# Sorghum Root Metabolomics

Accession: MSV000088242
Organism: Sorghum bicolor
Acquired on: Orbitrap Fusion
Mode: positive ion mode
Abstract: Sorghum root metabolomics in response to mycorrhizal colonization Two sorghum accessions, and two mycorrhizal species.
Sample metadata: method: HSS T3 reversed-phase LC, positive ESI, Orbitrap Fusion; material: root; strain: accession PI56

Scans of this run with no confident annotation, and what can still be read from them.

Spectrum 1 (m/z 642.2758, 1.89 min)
MZ=85.0282|INT=0.034
MZ=93.0327|INT=0.032
MZ=121.0644|INT=0.074 = C8H9O+
MZ=149.0592|INT=0.440 = C9H9O2+
MZ=151.0755|INT=0.033
MZ=153.0906|INT=0.109 = C9H13O2+
MZ=161.0599|INT=0.056 = C10H9O2+
MZ=163.0755|INT=0.037
MZ=177.0544|INT=0.370 = C10H9O3+
MZ=179.0702|INT=0.081 = C10H11O3+
MZ=181.0856|INT=0.604 = C10H13O3+
MZ=187.7906|INT=0.028
MZ=191.0701|INT=0.052 = C11H11O3+
MZ=193.0863|INT=0.052 = C11H13O3+
MZ=209.0807|INT=1.000 = C11H13O4+
MZ=234.0072|INT=0.029
MZ=251.1067|INT=0.038
MZ=311.1288|INT=0.035
MZ=404.1029|INT=0.031
Annotation: C30H44NO14+; most likely C30H40O14 as [M+NH4]+. No structure assigned. Estimated probability 0.89.

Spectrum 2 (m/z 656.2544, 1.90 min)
MZ=149.0588|INT=0.051 = C9H9O2+
MZ=167.0711|INT=0.046
MZ=177.0544|INT=0.107 = C10H9O3+
MZ=182.0938|INT=0.059
MZ=191.0695|INT=0.049 = C11H11O3+
MZ=195.0652|INT=0.067 = C10H11O4+
MZ=204.2445|INT=0.035
MZ=209.0806|INT=0.182 = C11H13O4+
MZ=210.0879|INT=0.104 = C11H14O4+•
MZ=223.0598|INT=1.000 = C11H11O5+
MZ=341.4167|INT=0.040
MZ=383.1146|INT=0.038
Annotation: Best ion formula, uncertain: C30H42NO15+. Estimated probability 0.82.

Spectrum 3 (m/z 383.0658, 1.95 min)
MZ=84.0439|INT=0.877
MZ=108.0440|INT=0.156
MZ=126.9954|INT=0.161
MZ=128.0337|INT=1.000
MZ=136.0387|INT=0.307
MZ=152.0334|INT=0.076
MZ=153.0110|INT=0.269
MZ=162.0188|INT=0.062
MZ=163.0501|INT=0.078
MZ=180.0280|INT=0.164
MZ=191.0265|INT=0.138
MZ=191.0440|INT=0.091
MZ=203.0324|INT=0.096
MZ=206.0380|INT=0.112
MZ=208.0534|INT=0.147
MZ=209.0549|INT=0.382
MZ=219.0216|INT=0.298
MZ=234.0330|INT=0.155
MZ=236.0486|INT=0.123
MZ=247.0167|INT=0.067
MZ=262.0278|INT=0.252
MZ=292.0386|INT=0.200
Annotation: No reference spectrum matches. Tentative formulas, best first: C14H15N4O7S+ 0.65. If right, neutral C14H14N4O7S, [M+H]+. If C14H15N4O7S+: fragment formulas: 292.0386 C12H10N3O4S+, 262.0278 C11H8N3O3S+, 247.0167 C11H7N2O3S+, 236.0486 C10H10N3O2S+, 234.0330 C10H8N3O2S+, 219.0216 C10H7N2O2S+, 209.0549 C9H9N2O4+, 208.0534 C9H10N3OS+, 206.0380 C9H8N3OS+, 191.0440 C9H7N2O3+, 191.0265 C9H7N2OS+, 180.0280 C8H6NO4+, 163.0501 C8H7N2O2+, 153.0110 C6H5N2OS+, 152.0334 C7H6NO3+, 136.0387 C7H6NO2+, 128.0337 C5H6NO3+, 126.9954 C4H3N2OS+, 108.0440 C6H6NO+, 84.0439 C4H6NO+.

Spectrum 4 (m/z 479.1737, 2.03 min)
MZ=147.0434|INT=0.070 = C9H7O2+
MZ=160.0100|INT=0.032
MZ=179.0698|INT=0.225 = C10H11O3+
MZ=256.9088|INT=0.030
MZ=257.8030|INT=0.034
MZ=347.1320|INT=0.093 = C15H23O9+
MZ=479.1733|INT=1.000 = C18H32NaO13+ (precursor)
Annotation: Best ion formula, uncertain: C18H32NaO13+. A better scan would help confirm this. Estimated probability 0.70.

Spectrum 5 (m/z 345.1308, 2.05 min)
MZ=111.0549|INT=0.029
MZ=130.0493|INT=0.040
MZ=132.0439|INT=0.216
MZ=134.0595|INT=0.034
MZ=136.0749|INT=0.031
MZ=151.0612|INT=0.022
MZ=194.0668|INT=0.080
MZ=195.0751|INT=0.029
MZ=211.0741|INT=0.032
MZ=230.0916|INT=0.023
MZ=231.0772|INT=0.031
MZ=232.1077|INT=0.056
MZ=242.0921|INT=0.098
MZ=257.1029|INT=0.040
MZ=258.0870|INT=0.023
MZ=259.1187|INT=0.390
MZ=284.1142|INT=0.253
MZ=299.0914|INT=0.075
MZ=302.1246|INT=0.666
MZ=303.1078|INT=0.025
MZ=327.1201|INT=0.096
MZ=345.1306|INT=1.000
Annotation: Probably not a sample metabolite as such: calcium adduct ion, CaC11H26N2O6Na+. Estimated probability 0.56.

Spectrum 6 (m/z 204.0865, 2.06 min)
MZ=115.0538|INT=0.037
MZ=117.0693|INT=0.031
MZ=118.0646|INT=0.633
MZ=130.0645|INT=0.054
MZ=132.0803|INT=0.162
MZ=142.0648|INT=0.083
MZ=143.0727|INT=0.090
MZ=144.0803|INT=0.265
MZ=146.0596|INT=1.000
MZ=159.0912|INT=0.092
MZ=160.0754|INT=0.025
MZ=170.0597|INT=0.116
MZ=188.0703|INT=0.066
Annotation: Best ion formula, uncertain: C8H14NO5+. This spectrum alone may not be enough to confirm it. Much of the strong signal is not assigned to this ion.

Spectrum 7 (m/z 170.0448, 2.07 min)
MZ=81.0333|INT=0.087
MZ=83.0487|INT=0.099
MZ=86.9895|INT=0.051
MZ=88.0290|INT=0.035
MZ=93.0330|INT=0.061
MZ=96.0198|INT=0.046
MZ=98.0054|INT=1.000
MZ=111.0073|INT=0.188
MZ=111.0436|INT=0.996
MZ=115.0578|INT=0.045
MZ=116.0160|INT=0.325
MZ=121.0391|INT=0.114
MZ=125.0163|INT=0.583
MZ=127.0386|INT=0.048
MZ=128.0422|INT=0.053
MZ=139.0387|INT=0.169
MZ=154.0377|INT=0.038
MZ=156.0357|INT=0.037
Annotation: Ion formula C7H8NO4+; adduct and structure open. Much of the strong signal is not assigned to this ion.

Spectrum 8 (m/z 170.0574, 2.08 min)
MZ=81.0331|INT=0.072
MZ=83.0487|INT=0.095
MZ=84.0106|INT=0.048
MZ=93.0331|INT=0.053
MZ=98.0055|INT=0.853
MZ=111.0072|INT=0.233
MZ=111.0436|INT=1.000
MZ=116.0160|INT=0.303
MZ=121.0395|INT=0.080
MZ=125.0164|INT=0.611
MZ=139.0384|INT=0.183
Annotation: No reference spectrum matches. No confident formula. By mass alone: 139.0384 C7H7O3+, 111.0436 C6H7O2+, 111.0072 C5H3O3+, 93.0331 C6H5O+, 81.0331 C5H5O+.

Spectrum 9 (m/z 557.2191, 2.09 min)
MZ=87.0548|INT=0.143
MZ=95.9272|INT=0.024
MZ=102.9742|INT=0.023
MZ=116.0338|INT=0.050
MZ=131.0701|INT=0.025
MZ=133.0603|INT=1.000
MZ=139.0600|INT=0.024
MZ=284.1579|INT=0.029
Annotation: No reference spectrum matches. No confident formula. By mass alone: 116.0338 C4H6NO3+, 87.0548 C3H7N2O+.

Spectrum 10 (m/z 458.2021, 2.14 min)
MZ=120.0803|INT=1.000 = C8H10N+
MZ=166.0860|INT=0.563 = C9H12NO2+
MZ=347.9059|INT=0.031
MZ=403.9557|INT=0.030
Annotation: Best ion formula, uncertain: C21H32NO10+. Estimated probability 0.74.

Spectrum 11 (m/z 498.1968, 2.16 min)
MZ=94.0208|INT=0.050
MZ=120.0803|INT=1.000 = C8H10N+
MZ=124.5033|INT=0.059
MZ=166.0859|INT=0.626 = C9H12NO2+
MZ=173.5096|INT=0.292
MZ=245.5364|INT=0.063
MZ=301.5231|INT=0.057
Annotation: Best ion formula, uncertain: C23H32NO11+. Estimated probability 0.73.

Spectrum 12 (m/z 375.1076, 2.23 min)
MZ=127.0391|INT=0.049 = C6H7O3+
MZ=163.0384|INT=0.037
MZ=177.0539|INT=0.041 = C10H9O3+
MZ=205.0494|INT=0.043 = C11H9O4+
MZ=211.0753|INT=0.106 = C14H11O2+
MZ=223.0739|INT=0.067 = C15H11O2+
MZ=236.0465|INT=0.039
MZ=239.0705|INT=0.083 = C15H11O3+
MZ=240.0775|INT=0.198 = C15H12O3+•
MZ=251.0696|INT=0.171 = C16H11O3+
MZ=255.0991|INT=0.040
MZ=256.0705|INT=0.050
MZ=268.0728|INT=0.248 = C16H12O4+•
MZ=269.0787|INT=0.042
MZ=271.0962|INT=0.057 = C16H15O4+
MZ=279.0647|INT=0.149 = C17H11O4+ (C2H8O4 lost)
MZ=283.0962|INT=0.688 = C17H15O4+ (C2H4O4 lost)
MZ=285.0749|INT=0.073 = C16H13O5+ (C3H6O3 lost)
MZ=299.0912|INT=1.000 = C17H15O5+ (C2H4O3 lost)
MZ=311.0911|INT=0.418 = C18H15O5+ (CH2O2 + H2O lost)
MZ=315.0870|INT=0.036
MZ=329.1022|INT=0.214
Annotation: C19H19O8+; most likely C19H18O8 as [M+H]+. No structure assigned. Estimated probability 0.86.
Candidates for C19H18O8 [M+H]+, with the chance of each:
- 0.16 COc1cc(C2Oc3c(OC)cc(C(=O)C(=O)O)cc3C2CO)ccc1O (in silico)
- 0.84 other

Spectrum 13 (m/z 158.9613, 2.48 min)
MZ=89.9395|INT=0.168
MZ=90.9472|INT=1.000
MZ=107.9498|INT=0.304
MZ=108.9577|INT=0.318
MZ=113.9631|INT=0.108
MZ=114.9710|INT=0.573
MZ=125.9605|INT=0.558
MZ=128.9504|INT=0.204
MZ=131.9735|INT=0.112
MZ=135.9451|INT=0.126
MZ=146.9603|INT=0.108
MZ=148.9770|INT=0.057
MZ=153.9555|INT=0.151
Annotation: Reads as inorganic or metal-containing ion. Estimated probability 0.80.

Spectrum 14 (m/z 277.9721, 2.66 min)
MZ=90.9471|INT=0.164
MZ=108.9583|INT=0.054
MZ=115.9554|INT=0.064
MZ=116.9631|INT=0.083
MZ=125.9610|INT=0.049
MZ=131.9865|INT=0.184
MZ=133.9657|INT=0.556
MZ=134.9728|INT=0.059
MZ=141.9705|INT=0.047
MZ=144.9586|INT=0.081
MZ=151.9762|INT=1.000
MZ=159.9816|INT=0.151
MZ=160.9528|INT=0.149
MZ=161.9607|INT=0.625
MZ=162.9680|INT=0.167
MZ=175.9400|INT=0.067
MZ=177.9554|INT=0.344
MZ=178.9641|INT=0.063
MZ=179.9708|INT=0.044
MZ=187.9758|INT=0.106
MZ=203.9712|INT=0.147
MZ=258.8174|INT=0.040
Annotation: Reads as inorganic or metal-containing ion. Estimated probability 0.80.

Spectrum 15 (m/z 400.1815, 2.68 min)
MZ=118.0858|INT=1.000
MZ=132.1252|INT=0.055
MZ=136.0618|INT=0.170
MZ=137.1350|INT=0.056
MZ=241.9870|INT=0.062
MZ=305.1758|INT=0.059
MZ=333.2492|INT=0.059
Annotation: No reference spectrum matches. Tentative formulas, best first: C15H30NO11+ 0.09. By mass alone: 118.0858 C5H12NO2+.
